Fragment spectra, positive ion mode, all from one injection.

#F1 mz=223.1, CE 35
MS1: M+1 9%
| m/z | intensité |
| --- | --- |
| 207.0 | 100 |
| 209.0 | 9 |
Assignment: Likely siloxane background ion. A better scan would help confirm this. tR 12.3 min.

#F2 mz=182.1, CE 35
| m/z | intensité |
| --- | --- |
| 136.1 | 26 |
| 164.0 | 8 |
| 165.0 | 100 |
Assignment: Ion formula C9H12NO3+; adduct and structure open. A better scan would help confirm this. tR 12.2 min.

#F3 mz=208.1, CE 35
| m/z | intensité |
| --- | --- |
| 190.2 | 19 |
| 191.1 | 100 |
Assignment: Ion formula probably C10H11ClN3+. A better scan would help confirm this. tR 12.1 min.

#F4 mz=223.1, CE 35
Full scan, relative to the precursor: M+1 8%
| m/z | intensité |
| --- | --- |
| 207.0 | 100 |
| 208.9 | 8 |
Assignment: Likely siloxane background ion. A better scan would help confirm this. tR 12.3 min.

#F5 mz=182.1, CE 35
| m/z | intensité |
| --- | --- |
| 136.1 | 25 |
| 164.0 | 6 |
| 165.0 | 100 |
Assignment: Ion formula C9H12NO3+; adduct and structure open. A better scan would help confirm this. tR 12.1 min.

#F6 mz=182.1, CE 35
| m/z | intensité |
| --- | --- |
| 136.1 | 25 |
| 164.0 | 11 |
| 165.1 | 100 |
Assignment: Ion formula probably C9H12NO3+. A better scan would help confirm this. tR 12.1 min.

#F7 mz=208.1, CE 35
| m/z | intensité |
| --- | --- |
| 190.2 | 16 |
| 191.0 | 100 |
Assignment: Ion formula probably C10H11ClN3+. A better scan would help confirm this. tR 12.1 min.

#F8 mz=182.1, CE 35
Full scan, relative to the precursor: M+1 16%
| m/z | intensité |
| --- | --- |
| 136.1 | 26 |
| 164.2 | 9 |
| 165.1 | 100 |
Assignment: Ion formula C9H12NO3+; adduct and structure open. A better scan would help confirm this. tR 12.1 min.

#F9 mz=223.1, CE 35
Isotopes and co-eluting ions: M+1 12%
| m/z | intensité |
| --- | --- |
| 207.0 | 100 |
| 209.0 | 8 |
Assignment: Likely siloxane background ion. A better scan would help confirm this. tR 12.2 min.

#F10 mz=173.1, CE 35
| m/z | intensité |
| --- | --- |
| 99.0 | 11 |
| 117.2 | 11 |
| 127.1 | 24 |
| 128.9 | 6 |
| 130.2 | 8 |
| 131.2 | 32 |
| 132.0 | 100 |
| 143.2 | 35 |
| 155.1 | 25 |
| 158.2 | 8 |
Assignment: Ion formula probably C8H17N2O2+. Another ion of the same compound would help confirm this. tR 12.3 min.

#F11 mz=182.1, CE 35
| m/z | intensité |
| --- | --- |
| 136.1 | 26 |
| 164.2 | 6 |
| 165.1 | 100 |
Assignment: Ion formula C9H12NO3+; adduct and structure open. A better scan would help confirm this. tR 12.3 min.

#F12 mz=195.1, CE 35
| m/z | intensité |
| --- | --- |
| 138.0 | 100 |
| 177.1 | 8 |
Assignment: Ion formula probably C8H11N4O2+. A better scan would help confirm this. tR 10.9 min.

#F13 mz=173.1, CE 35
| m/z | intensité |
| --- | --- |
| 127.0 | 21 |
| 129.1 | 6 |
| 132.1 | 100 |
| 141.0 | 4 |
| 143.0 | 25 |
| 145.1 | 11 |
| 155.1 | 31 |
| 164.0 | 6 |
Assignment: Ion formula probably C8H17N2O2+. Another ion of the same compound would help confirm this. tR 12.2 min.

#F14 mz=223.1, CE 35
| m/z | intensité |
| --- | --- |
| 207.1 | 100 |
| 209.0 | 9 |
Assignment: Ion formula probably C11H15N2O3+. Another ion of the same compound would help confirm this. tR 12.2 min.

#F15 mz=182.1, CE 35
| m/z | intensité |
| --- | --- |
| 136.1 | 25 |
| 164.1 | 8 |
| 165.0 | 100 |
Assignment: Ion formula C9H12NO3+; adduct and structure open. A better scan would help confirm this. tR 12.2 min.

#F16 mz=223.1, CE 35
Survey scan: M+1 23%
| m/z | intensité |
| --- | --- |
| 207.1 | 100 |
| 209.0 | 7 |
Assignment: Ion formula probably C11H15N2O3+. Another ion of the same compound would help confirm this. tR 12.3 min.

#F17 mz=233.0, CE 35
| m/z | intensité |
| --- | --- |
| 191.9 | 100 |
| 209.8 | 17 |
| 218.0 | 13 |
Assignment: Likely inorganic or metal-containing ion. tR 11.2 min.

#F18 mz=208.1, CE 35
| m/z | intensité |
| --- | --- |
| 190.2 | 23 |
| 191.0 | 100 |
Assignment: Ion formula probably C10H11ClN3+. tR 11.8 min.
Ranked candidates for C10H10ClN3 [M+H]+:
- [4-(4-chloropyrazol-1-yl)phenyl]methanamine, NCc1ccc(-n2cc(Cl)cn2)cc1: 0.09
- [1-(2-chlorophenyl)pyrazol-3-yl]methanamine, NCc1ccn(-c2ccccc2Cl)n1: 0.04
- something else: 0.87

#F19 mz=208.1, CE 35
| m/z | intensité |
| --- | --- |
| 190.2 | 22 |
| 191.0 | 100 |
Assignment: Ion formula probably C10H11ClN3+. A better scan would help confirm this. tR 12.0 min.

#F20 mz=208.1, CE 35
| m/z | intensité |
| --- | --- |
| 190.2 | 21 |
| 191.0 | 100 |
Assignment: Ion formula probably C10H11ClN3+. A better scan would help confirm this. tR 11.9 min.

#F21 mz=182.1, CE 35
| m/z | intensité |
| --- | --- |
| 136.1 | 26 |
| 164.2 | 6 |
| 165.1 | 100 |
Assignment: Ion formula C9H12NO3+; adduct and structure open. A better scan would help confirm this. tR 12.3 min.

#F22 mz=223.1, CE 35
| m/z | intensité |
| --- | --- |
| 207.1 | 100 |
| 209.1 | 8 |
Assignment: Ion formula probably C11H15N2O3+. Another ion of the same compound would help confirm this. tR 12.2 min.

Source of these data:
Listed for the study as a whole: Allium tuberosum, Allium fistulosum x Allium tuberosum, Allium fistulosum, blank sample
Acquired on: LTQ-FT (Thermo Fisher Scientific)
Sample metadata: tissue: leaf; organism: Allium fistulosum; cultivar: Nissatonegi
Project: Comaparaive metabolite analysis of three Allium species
Repository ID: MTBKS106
